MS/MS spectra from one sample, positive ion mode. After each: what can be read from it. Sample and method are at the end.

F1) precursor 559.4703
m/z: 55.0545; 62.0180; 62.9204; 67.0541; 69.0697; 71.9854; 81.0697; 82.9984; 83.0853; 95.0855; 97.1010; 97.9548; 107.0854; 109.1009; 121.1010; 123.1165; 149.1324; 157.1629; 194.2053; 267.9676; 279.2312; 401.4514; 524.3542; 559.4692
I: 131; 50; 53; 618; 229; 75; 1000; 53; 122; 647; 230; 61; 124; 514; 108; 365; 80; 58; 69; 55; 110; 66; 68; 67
annotation: C4H7+; -; -; C5H7+; C5H9+; -; C6H9+; -; C6H11+; C7H11+; C7H13+; -; C8H11+; C8H13+; C9H13+; C9H15+; C11H17+; -; -; -; C18H31O2+; -; -; C36H63O4+ precursor
-> Tentative composition C36H63O4+. Estimated probability 0.82. It comes off at 627 s.

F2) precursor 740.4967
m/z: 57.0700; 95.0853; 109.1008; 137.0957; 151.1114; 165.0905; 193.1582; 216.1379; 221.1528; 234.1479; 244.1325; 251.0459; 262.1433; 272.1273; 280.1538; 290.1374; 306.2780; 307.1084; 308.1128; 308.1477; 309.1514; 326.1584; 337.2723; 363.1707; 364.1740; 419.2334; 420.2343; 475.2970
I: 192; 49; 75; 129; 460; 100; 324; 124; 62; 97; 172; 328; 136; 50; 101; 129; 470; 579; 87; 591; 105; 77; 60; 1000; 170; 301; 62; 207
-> Fragments with one fitting formula: 151.1114 C10H15O+, 137.0957 C9H13O+, 109.1008 C8H13+, 57.0700 C4H9+. It comes off at 621 s.

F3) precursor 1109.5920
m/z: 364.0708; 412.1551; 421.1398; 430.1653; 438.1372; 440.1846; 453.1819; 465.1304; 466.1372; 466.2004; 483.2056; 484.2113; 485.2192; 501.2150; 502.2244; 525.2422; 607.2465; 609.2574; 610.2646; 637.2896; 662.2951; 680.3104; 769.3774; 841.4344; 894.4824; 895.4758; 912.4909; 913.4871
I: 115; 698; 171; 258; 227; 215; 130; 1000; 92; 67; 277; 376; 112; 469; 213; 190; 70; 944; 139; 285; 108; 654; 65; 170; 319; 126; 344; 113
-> No confident match or formula. It comes off at 621 s.

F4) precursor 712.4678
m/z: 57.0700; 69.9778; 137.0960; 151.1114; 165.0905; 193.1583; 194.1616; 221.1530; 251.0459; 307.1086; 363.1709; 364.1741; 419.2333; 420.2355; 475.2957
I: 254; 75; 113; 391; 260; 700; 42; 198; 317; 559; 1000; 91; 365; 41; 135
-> Fragments with one fitting formula: 151.1114 C10H15O+, 137.0960 C9H13O+, 57.0700 C4H9+. Ranked ion formulas (unconfirmed): C42H67NO6P+ 0.41. It comes off at 620 s.

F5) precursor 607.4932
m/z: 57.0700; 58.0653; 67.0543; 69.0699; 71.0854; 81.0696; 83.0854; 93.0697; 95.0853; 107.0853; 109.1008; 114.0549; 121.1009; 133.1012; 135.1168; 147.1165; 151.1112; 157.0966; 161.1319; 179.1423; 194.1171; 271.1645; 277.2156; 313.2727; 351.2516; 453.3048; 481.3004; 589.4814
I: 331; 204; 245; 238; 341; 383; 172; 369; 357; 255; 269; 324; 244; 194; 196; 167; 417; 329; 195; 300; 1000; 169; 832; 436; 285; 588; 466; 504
annotation: C4H9+; -; C5H7+; C5H9+; C5H11+; C6H9+; C6H11+; C7H9+; C7H11+; C8H11+; C8H13+; -; C9H13+; C10H13+; C10H15+; C11H15+; C10H15O+; -; C12H17+; C12H19O+; -; -; C18H29O2+; C19H37O3+; C21H35O4+; -; -; C37H65O5+ loss of H2O
-> Composition C37H67O6+; not identified further. Class: Glycerolipids. Estimated probability 0.99. It comes off at 619 s.

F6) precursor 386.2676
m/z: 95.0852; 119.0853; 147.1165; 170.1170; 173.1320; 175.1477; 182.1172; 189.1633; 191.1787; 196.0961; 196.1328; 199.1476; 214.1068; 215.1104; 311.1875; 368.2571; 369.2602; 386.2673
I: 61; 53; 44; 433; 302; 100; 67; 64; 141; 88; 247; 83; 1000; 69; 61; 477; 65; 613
annotation: C7H11+; C9H11+; C11H15+; C9H16NO2+; C13H17+; C13H19+; C10H16NO2+; C14H21+; C14H23+; C10H14NO3+; C11H18NO2+; C15H19+; -; -; -; C24H34NO2+ loss of H2O; -; C24H36NO3+ precursor
-> C24H36NO3+; most likely C24H35NO3 as [M+H]+. No structure assigned. Estimated probability 0.92. It comes off at 619 s.

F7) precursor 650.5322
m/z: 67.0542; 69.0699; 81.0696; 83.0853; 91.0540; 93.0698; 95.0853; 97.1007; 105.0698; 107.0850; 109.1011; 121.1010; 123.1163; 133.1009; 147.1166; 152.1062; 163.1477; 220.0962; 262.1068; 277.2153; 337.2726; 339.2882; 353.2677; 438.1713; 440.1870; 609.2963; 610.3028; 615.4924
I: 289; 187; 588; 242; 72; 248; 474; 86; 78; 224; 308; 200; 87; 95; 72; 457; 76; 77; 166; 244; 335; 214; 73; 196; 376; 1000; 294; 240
annotation: C5H7+; C5H9+; C6H9+; C6H11+; C7H7+; C7H9+; C7H11+; C7H13+; C8H9+; C8H11+; C8H13+; C9H13+; C9H15+; C10H13+; C11H15+; C9H14NO+; C12H19+; C12H14NO3+; C14H16NO4+; C18H29O2+; C21H37O3+; C21H39O3+; C21H37O4+; -; -; -; -; -
-> Tentative composition C39H72NO6+. Estimated probability 0.78. It comes off at 623 s.

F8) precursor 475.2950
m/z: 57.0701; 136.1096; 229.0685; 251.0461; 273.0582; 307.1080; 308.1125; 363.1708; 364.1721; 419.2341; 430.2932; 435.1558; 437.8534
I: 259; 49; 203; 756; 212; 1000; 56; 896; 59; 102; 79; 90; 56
annotation: C4H9+; -; -; C12H12O4P+; -; C16H20O4P+; -; C20H28O4P+; -; C24H36O4P+ loss of C4H8; -; -; -
-> [M+H]+ of C28H43O4P; best candidate, uncertain: bis(2,4-ditert-butylphenyl) hydrogen phosphate, CC(C)(C)c1ccc(OP(=O)(O)Oc2ccc(C(C)(C)C)cc2C(C)(C)C)c(C(C)(C)C)c1. Class: Organic phosphoric acids and derivatives. Estimated probability 0.56. It comes off at 621 s.
Chance of each structure for C28H43O4P [M+H]+: bis(2,4-ditert-butylphenyl) hydrogen phosphate, CC(C)(C)c1ccc(OP(=O)(O)Oc2ccc(C(C)(C)C)cc2C(C)(C)C)c(C(C)(C)C)c1: 0.56; something else: 0.44

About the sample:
Sample origin: Alternaria
Acquired on: Q Exactive
Run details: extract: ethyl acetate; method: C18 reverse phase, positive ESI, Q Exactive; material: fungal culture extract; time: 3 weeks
Project: Chemical and Genetic Fungal Diversity
MassIVE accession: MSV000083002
